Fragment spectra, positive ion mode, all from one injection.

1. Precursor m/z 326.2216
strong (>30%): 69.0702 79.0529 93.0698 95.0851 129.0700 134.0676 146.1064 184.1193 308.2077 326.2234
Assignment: By mass alone: 129.0700 C10H9+, 95.0851 C7H11+, 93.0698 C7H9+, 69.0702 C5H9+.

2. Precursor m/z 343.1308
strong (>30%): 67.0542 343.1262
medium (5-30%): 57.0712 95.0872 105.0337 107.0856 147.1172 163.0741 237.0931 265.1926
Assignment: By mass alone: 147.1172 C11H15+, 107.0856 C8H11+, 67.0542 C5H7+.

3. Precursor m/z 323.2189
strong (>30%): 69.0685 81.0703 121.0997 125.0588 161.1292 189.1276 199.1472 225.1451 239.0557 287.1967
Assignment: Mass differences fit 2 H2O to 287.1967. By mass alone: 81.0703 C6H9+.

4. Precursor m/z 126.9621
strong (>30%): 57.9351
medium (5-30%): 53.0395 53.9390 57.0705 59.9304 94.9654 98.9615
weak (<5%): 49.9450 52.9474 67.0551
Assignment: Reads as inorganic or metal-containing ion.

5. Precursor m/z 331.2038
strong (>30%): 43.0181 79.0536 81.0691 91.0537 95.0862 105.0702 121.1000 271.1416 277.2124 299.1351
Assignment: By mass alone: 105.0702 C8H9+, 95.0862 C7H11+, 91.0537 C7H7+, 79.0536 C6H7+, 43.0181 C2H3O+. Often a marker: 91.0537 (benzyl or tropylium); isomers are possible.

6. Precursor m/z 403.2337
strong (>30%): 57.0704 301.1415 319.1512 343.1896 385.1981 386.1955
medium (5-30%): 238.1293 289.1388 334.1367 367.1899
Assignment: By mass alone: 57.0704 C4H9+.

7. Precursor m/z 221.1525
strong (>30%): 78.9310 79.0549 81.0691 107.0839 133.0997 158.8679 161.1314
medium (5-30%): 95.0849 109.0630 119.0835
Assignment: Mass differences fit C2H4O2 to 161.1314. By mass alone: 95.0849 C7H11+, 79.0549 C6H7+.

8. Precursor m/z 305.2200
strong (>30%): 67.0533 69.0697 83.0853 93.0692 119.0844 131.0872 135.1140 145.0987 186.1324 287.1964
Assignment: By mass alone: 83.0853 C6H11+, 69.0697 C5H9+.

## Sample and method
Species: Homo sapiens
MS platform: 6545 Q-TOF LC/MS
Study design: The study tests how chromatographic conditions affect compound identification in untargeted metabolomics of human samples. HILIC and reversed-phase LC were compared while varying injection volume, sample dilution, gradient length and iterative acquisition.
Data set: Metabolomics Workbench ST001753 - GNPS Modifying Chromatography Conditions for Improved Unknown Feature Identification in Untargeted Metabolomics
